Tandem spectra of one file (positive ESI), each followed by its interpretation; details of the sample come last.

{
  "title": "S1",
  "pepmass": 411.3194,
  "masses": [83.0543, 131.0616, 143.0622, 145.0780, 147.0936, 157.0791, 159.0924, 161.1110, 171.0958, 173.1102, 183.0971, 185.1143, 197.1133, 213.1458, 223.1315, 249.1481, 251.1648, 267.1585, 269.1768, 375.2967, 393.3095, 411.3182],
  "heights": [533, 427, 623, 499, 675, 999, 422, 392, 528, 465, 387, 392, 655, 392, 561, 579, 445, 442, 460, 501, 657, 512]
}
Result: Losses from the precursor: 2 H2O to 375.2967. No formula scored well. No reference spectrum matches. Retention 6.1 min.

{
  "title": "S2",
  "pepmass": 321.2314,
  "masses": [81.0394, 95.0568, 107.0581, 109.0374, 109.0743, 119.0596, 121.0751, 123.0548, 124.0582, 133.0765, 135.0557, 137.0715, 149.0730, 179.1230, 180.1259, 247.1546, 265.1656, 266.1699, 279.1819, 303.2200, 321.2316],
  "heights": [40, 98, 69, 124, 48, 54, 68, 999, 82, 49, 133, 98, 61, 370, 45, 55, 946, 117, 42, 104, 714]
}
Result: Losses from the precursor: H2O to 303.2200. Fragments with one fitting formula: 119.0596 C7H7N2+. No formula scored well. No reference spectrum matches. Retention 5.9 min.

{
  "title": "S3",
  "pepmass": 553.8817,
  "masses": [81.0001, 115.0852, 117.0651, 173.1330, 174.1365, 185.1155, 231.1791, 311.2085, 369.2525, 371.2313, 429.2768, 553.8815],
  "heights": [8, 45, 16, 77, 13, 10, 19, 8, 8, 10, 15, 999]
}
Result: Fragments with one fitting formula: 173.1330 C13H17+, 117.0651 C4H9N2O2+. No formula scored well. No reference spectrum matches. Retention 6.8 min.

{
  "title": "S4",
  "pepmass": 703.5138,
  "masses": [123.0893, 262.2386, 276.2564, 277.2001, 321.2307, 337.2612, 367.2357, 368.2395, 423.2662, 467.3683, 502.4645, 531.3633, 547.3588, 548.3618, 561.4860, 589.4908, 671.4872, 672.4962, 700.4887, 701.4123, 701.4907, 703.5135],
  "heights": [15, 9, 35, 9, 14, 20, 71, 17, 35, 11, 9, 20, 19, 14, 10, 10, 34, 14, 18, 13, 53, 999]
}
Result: Losses from the precursor: CH4O to 671.4872. No formula scored well. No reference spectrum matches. Retention 6.7 min.

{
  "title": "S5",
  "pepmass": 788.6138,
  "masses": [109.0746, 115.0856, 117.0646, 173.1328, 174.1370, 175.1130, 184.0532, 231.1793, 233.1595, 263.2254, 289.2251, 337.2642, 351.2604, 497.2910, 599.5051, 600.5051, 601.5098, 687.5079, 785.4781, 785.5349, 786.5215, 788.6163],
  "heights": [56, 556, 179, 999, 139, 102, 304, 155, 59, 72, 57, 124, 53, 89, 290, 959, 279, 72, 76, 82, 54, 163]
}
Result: Fragments with one fitting formula: 173.1328 C13H17+. No formula scored well. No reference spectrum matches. Retention 6.1 min.

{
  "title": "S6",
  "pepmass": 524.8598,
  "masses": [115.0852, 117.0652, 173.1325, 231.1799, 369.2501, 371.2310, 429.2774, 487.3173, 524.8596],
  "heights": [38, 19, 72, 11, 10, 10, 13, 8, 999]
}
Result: Fragments with one fitting formula: 173.1325 C13H17+, 117.0652 C4H9N2O2+. No formula scored well. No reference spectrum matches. Retention 6.6 min.

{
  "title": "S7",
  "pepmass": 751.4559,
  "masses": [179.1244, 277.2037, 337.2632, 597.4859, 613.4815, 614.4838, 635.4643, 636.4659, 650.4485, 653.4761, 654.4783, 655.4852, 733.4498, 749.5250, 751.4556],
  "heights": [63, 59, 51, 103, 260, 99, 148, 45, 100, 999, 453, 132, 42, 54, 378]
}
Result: Losses from the precursor: H3PO4 to 653.4761. Best ion formula, uncertain: C39H69NaO10P+. Another ion of the same compound would help confirm this. Retention 6.4 min.

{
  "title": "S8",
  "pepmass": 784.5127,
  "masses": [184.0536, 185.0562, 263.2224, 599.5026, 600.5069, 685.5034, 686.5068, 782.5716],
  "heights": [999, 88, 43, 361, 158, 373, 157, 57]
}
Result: Best ion formula, uncertain: C40H76NNaO10P+. Class: Glycerophospholipids. Another ion of the same compound would help confirm this. Retention 6.1 min.

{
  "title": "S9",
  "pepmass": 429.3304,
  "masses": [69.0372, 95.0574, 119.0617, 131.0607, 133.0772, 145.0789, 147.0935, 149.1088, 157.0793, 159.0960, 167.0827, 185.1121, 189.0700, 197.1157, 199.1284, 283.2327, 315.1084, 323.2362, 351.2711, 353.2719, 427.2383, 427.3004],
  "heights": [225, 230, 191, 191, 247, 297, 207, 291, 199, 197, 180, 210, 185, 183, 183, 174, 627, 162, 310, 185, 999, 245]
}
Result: Fragments with one fitting formula: 131.0607 C8H7N2+. No formula scored well. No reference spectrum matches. Retention 6.1 min.

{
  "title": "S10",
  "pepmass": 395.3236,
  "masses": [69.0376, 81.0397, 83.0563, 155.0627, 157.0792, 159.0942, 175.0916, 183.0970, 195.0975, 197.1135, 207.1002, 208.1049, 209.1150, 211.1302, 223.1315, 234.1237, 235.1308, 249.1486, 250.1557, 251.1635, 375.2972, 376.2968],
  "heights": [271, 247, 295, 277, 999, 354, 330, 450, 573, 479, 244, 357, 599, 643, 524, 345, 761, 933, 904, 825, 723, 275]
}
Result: No formula scored well. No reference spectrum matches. Retention 5.9 min.

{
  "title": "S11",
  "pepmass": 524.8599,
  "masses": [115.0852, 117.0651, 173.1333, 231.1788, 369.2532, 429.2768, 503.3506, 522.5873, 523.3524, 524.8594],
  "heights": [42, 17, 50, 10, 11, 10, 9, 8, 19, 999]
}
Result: Fragments with one fitting formula: 173.1333 C13H17+, 117.0651 C4H9N2O2+. No formula scored well. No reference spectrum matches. Retention 6.7 min.

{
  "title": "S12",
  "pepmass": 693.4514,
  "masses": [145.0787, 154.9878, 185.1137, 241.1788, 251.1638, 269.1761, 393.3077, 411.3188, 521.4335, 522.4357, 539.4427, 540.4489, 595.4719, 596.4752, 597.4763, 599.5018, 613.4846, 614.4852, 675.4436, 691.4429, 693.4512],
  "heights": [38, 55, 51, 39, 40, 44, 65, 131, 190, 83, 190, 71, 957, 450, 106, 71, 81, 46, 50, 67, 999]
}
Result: Losses from the precursor: H3PO4 to 595.4719. Ion C39H66O8P+, likely [M+H]+ of C39H65O8P; structure open. A better scan would help confirm this. Retention 6.0 min.

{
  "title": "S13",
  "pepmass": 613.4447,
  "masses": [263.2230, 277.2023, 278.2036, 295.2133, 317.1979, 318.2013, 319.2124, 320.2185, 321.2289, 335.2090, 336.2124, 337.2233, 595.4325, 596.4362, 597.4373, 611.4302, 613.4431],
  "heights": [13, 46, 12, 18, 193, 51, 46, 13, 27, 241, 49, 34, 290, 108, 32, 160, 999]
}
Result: Losses from the precursor: H2O to 595.4325. Best ion formula, uncertain: C38H61O6+. A better scan would help confirm this. Retention 6.6 min.

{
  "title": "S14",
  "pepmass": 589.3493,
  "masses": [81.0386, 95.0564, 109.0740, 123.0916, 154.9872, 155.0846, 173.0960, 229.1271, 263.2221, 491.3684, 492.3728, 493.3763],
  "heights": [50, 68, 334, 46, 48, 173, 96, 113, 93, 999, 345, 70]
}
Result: Best ion formula, uncertain: C30H54O9P+. Another ion of the same compound would help confirm this. Retention 5.8 min.

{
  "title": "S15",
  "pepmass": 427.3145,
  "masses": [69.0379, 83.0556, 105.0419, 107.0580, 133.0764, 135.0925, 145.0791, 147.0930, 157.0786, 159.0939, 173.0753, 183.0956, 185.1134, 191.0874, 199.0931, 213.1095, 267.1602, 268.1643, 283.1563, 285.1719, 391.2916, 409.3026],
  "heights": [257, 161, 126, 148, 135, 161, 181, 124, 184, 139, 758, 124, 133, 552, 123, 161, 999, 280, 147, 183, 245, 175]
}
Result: Losses from the precursor: H2O to 409.3026, 2 H2O to 391.2916. Fragments with one fitting formula: 133.0764 C8H9N2+. No formula scored well. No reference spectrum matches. Retention 5.8 min.

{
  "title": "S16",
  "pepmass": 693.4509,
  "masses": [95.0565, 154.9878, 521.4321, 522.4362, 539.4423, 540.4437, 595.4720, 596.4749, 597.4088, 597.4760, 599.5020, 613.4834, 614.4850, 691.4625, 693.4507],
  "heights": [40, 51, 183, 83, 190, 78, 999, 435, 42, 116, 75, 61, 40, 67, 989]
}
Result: Losses from the precursor: H3PO4 to 595.4720. Ion C39H66O8P+, likely [M+H]+ of C39H65O8P; structure open. A better scan would help confirm this. Retention 6.0 min.

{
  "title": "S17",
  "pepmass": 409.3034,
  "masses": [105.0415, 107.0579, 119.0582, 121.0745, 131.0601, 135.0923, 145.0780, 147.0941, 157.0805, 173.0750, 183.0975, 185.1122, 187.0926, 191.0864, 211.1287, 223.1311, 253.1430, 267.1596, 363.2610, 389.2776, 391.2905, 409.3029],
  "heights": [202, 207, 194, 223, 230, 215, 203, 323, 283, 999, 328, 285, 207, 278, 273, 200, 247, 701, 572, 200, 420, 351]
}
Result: Losses from the precursor: H2O to 391.2905, C2H6O to 363.2610. Fragments with one fitting formula: 131.0601 C8H7N2+. No formula scored well. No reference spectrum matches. Retention 5.8 min.

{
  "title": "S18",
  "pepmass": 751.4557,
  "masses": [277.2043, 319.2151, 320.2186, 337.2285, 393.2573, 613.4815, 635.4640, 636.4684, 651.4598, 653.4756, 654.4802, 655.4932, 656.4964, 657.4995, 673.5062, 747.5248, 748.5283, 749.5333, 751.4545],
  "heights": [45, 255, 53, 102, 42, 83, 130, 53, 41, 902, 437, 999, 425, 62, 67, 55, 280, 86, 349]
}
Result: Losses from the precursor: H3PO4 to 653.4756. Best ion formula, uncertain: C39H69NaO10P+. Another ion of the same compound would help confirm this. Retention 6.6 min.

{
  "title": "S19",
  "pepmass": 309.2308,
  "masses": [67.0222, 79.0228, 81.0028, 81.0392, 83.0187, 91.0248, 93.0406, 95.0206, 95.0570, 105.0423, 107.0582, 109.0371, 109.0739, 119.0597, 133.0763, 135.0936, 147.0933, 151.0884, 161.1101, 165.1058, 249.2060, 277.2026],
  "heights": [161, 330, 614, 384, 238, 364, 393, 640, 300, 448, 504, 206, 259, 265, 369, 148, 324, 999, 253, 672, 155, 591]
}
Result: Fragments with one fitting formula: 133.0763 C8H9N2+, 119.0597 C7H7N2+. No formula scored well. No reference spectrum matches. Retention 5.8 min.

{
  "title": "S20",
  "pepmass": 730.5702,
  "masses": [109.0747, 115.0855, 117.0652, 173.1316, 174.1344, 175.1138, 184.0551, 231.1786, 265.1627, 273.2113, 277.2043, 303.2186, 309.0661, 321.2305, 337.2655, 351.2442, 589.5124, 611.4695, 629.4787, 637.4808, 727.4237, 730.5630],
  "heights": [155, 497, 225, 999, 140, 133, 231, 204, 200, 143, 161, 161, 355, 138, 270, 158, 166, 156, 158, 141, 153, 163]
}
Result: Fragments with one fitting formula: 173.1316 C13H17+, 117.0652 C4H9N2O2+. No formula scored well. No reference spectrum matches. Retention 5.9 min.

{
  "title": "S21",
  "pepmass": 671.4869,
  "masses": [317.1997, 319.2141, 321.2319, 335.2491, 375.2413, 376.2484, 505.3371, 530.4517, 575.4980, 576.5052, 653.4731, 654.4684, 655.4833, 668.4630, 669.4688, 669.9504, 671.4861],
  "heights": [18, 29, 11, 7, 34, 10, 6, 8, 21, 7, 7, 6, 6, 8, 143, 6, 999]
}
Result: No formula scored well. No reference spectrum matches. Retention 6.5 min.

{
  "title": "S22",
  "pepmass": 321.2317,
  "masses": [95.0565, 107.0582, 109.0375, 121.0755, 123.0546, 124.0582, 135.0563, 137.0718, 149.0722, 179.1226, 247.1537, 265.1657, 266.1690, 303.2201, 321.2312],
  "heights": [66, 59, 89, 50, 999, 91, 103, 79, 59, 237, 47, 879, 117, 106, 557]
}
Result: Losses from the precursor: H2O to 303.2201. Fragments with one fitting formula: 121.0755 C7H9N2+. No formula scored well. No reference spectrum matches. Retention 6.5 min.

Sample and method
Organism: Collybia cirrhata
MS platform: impact HD
Study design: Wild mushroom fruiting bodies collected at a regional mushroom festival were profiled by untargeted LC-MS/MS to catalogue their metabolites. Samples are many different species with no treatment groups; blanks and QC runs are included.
Material: mushroom fruiting body tissue
Extract: methanol
Setting: wild collected, mushroom festival, rural
Study: Mount Pisgah Mushrooms 2019 Samples
Repository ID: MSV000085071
